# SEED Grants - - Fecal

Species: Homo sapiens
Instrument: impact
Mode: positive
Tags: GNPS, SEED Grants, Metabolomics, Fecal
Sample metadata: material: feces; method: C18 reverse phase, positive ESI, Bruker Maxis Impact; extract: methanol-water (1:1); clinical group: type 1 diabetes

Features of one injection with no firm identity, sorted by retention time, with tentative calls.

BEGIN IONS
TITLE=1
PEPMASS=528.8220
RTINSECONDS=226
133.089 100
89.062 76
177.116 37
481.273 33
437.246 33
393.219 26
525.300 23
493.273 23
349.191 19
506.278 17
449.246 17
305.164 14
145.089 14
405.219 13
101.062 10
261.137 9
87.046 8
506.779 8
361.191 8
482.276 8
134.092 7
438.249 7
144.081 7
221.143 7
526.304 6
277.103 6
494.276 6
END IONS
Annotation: Small ions: 89.062 C4H9O2+, 87.046 C4H7O2+. Formula: undetermined. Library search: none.

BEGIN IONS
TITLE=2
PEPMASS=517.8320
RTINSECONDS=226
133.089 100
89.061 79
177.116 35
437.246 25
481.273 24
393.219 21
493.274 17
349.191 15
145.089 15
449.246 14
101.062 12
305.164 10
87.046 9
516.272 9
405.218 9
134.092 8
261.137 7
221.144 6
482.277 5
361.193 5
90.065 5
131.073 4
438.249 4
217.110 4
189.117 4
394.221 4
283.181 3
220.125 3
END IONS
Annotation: Small ions: 89.061 C4H9O2+, 87.046 C4H7O2+. Formula: undetermined. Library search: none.

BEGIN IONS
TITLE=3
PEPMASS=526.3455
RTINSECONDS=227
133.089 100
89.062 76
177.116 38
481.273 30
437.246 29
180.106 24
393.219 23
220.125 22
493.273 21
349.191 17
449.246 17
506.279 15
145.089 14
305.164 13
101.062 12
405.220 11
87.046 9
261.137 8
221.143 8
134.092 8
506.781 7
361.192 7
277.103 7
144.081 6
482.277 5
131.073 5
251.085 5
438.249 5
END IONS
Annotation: Small ions: 89.062 C4H9O2+, 87.046 C4H7O2+. Formula: undetermined. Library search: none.

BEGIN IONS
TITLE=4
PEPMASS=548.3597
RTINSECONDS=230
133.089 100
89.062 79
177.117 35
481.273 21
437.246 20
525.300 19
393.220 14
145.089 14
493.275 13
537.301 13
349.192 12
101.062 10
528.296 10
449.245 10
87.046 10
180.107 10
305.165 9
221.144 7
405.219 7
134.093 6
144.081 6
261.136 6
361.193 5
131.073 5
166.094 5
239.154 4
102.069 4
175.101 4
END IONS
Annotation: Small ions: 89.062 C4H9O2+, 87.046 C4H7O2+. Candidate ion formulas, none certain: C31H50NO7+ (73% of fragment height). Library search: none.

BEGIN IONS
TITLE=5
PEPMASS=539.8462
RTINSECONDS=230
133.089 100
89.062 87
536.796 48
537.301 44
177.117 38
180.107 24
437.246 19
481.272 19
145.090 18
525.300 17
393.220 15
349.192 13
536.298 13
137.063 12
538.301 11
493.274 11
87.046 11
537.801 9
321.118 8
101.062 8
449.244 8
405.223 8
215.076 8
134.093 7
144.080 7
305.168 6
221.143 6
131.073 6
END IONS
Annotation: Small ions: 89.062 C4H9O2+, 87.046 C4H7O2+. Formula: undetermined. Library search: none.

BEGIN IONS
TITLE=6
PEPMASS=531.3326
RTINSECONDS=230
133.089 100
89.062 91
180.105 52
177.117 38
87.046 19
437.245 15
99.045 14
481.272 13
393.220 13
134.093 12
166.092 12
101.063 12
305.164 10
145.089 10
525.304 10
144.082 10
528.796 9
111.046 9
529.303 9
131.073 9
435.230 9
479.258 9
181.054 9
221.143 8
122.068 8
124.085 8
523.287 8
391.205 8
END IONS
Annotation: Small ions: 89.062 C4H9O2+, 87.046 C4H7O2+. Formula: undetermined. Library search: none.

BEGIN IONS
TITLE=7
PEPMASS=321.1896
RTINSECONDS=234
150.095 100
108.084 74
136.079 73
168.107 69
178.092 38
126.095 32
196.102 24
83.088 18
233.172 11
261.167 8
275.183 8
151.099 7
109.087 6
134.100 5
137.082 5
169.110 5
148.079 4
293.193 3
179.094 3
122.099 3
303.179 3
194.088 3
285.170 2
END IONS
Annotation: Small ions: 108.084 C7H10N+, 83.088 C6H11+. Formula: undetermined. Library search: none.

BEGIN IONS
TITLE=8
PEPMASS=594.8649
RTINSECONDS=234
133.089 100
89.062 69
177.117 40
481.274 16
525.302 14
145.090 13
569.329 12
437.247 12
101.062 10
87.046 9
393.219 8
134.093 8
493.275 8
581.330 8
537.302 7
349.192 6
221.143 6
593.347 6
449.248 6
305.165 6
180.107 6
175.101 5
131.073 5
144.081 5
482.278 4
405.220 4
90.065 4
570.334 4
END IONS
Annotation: Small ions: 89.062 C4H9O2+, 87.046 C4H7O2+. Formula: undetermined. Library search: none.

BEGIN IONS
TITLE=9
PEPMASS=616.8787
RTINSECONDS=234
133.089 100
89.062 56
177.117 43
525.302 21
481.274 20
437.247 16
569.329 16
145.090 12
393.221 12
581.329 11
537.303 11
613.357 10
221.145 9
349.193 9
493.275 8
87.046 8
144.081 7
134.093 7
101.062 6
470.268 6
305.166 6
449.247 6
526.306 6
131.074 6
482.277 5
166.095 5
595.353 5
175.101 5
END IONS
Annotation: Small ions: 89.062 C4H9O2+, 87.046 C4H7O2+. Formula: undetermined. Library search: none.

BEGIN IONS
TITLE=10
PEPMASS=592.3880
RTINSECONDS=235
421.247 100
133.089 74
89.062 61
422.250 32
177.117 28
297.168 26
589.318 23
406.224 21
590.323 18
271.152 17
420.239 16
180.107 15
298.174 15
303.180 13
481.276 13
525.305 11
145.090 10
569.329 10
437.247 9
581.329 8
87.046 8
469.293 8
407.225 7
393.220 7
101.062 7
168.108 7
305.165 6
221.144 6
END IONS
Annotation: Small ions: 89.062 C4H9O2+, 87.046 C4H7O2+. Formula: undetermined. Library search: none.

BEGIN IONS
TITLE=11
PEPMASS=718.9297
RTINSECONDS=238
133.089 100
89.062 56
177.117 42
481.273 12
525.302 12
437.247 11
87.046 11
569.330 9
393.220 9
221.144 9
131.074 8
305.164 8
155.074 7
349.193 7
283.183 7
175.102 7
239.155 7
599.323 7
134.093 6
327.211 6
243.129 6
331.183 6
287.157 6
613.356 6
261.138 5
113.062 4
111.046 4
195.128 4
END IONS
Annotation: Small ions: 89.062 C4H9O2+, 87.046 C4H7O2+. Formula: undetermined. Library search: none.

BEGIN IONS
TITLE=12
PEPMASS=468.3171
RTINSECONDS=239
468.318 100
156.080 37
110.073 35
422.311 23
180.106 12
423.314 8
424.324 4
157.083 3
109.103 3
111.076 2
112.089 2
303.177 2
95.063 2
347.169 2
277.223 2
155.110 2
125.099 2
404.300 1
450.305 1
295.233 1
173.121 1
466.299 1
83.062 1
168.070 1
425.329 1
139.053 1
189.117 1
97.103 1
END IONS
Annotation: Losses from the precursor: CH2O2 to 422.311. Small ions: 109.103 C8H13+, 95.063 C5H7N2+. Formula: undetermined. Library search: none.

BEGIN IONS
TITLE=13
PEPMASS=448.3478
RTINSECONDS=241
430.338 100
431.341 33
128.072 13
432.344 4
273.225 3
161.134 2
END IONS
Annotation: Losses from the precursor: H2O to 430.338. Ion formula C27H46NO4+; adduct and structure open. Class: Steroids and steroid derivatives. A better scan would help confirm this. Estimated probability 0.98.

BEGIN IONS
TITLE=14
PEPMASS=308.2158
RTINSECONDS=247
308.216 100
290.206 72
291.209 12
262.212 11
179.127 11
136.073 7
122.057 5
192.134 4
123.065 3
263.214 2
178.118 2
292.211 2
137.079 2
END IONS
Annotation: Losses from the precursor: H2O to 290.206, CH2O2 to 262.212. Formula: undetermined. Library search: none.

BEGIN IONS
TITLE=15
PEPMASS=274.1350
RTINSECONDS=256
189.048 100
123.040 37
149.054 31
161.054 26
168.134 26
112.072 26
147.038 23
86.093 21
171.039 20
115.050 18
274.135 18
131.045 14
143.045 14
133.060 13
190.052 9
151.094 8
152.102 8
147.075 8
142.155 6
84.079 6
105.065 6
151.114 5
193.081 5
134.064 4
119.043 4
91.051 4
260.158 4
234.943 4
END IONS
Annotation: Small ions: 115.050 C4H7N2O2+, 105.065 C3H9N2O2+. Formula: undetermined. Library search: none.
